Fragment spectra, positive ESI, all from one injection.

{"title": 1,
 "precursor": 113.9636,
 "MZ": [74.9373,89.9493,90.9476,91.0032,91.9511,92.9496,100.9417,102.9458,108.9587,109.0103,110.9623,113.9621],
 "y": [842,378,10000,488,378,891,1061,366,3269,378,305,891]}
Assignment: Reads as inorganic or metal-containing ion. (p = 0.80). Elutes at 545 s.

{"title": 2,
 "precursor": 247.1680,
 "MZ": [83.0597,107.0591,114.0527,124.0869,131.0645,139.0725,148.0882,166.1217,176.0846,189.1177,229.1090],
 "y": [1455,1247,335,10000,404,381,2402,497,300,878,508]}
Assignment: Ion formula probably C12H19N6+. (p = 0.74). Elutes at 526 s.
Fragment ions: 83.0597 C4H7N2+ (loss of C8H12N4); 107.0591 C6H7N2+ (loss of C6H12N4); 124.0869 C6H10N3+ (loss of C6H9N3); 148.0882 C8H10N3+ (loss of C4H9N3)

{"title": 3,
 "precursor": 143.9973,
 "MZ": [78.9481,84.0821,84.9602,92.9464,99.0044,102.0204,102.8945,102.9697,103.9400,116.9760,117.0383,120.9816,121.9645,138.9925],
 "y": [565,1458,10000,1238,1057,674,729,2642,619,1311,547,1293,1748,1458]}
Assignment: Reads as inorganic or metal-containing ion. A better scan would help confirm this. (p = 0.74). Elutes at 553 s.

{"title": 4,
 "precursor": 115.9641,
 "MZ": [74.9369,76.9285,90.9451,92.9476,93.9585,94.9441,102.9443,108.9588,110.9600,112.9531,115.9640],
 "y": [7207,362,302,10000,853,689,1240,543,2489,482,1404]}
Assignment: Reads as inorganic or metal-containing ion. (p = 0.80). Elutes at 539 s.

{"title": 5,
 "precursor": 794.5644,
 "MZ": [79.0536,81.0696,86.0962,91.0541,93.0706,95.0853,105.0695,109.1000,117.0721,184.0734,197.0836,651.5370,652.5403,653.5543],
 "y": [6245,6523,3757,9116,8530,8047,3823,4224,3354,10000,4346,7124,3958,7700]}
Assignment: Probably PE 40:5, C45H80NO8P, as [M+H]+. (p = 0.75). Elutes at 503 s.
Fragment ions: 79.0536 C6H7+; 81.0696 C6H9+; 86.0962 C5H12N+; 91.0541 C7H7+; 93.0706 C7H9+; 95.0853 C7H11+; 105.0695 C8H9+; 109.1000 C8H13+; 652.5403 C39H75NO4P+ (loss of C6H6O4); 653.5543 C43H73O4+ (loss of C2H8NO4P)

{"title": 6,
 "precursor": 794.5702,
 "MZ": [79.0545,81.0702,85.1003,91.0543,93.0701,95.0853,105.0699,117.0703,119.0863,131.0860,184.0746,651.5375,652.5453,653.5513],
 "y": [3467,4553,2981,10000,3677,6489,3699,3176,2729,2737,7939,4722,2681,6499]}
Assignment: Ion formula C45H81NO8P+; adduct and structure open. Class: Glycerophospholipids. A better scan would help confirm this. (p = 0.96). Elutes at 472 s.
Fragment ions: 79.0545 C6H7+; 81.0702 C6H9+; 85.1003 C6H13+; 91.0543 C7H7+; 93.0701 C7H9+; 95.0853 C7H11+; 105.0699 C8H9+; 117.0703 C9H9+; 119.0863 C9H11+; 131.0860 C10H11+; 653.5513 C43H73O4+ (loss of C2H8NO4P)

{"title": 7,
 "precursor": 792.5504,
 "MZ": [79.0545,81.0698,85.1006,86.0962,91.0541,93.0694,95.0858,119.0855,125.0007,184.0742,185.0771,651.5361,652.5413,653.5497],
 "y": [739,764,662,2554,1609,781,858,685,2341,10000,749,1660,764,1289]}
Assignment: Ion formula probably C45H79NO8P+. Class: Glycerophospholipids. A better scan would help confirm this. (p = 0.90). Elutes at 481 s.
Fragment ions: 79.0545 C6H7+; 81.0698 C6H9+; 85.1006 C6H13+; 86.0962 C5H12N+; 91.0541 C7H7+; 93.0694 C7H9+; 95.0858 C7H11+; 119.0855 C9H11+; 651.5361 C43H71O4+ (loss of C2H8NO4P)

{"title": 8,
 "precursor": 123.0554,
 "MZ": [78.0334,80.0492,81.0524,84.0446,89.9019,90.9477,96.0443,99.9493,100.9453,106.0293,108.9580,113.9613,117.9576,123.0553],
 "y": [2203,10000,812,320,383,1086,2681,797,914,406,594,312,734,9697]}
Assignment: [M+H]+ of C6H6N2O, probably Nicotinamide, NC(=O)c1cccnc1. Class: Pyridines and derivatives. A better scan would help confirm this. (p = 0.89). Elutes at 545 s.
Fragment ions: 78.0334 C5H4N+ (loss of CH3NO); 80.0492 C5H6N+ (loss of HNCO); 96.0443 C5H6NO+ (loss of HCN); 106.0293 C6H4NO+ (loss of NH3); 123.0553 C6H7N2O+ (precursor)
Structure candidates for C6H6N2O [M+H]+, most likely first: 89% Nicotinamide, NC(=O)c1cccnc1; 11% something else

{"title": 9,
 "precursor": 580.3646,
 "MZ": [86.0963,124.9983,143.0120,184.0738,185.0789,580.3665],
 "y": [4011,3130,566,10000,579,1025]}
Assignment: Ion C28H55NO9P+, likely [M+H]+ of C28H54NO9P; structure open. Class: Glycerophospholipids. A better scan would help confirm this. (p = 0.81). Elutes at 529 s.
Fragment ions: 86.0963 C5H12N+; 580.3665 C28H55NO9P+ (precursor)

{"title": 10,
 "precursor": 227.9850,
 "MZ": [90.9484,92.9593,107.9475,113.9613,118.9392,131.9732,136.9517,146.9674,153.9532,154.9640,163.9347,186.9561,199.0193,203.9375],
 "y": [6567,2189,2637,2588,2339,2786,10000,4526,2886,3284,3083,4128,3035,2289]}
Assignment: Reads as inorganic or metal-containing ion. A better scan would help confirm this. (p = 0.77). Elutes at 562 s.

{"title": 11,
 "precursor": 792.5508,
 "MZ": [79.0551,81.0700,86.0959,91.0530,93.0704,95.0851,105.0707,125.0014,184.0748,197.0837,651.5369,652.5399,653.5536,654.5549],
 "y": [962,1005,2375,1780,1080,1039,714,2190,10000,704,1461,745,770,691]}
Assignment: Ion formula probably C43H80NNaO8P+. This ion alone may not settle the call. (p = 0.54). Elutes at 504 s.
Fragment ions: 79.0551 C6H7+; 81.0700 C6H9+; 86.0959 C5H12N+; 93.0704 C7H9+; 95.0851 C7H11+; 105.0707 C8H9+

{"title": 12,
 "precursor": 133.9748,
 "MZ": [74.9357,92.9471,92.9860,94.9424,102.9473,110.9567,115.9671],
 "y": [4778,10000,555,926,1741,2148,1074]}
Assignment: Reads as inorganic or metal-containing ion. (p = 0.80). Elutes at 531 s.

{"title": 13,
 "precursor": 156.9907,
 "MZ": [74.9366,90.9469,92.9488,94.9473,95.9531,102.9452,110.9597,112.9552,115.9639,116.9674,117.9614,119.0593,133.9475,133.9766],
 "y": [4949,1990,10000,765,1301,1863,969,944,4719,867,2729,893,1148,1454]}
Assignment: Reads as inorganic or metal-containing ion. (p = 0.80). Elutes at 540 s.

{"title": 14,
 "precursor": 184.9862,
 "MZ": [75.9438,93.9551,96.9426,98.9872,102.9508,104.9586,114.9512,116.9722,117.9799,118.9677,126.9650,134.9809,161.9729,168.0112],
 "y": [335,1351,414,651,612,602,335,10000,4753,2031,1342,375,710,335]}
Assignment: Reads as inorganic or metal-containing ion. (p = 0.80). Elutes at 531 s.

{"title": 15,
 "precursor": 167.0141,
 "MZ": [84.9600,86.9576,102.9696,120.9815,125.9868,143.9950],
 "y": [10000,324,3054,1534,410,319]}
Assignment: Reads as inorganic or metal-containing ion. (p = 0.80). Elutes at 558 s.

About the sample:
Source: Mus musculus
Instrument: maXis
Sample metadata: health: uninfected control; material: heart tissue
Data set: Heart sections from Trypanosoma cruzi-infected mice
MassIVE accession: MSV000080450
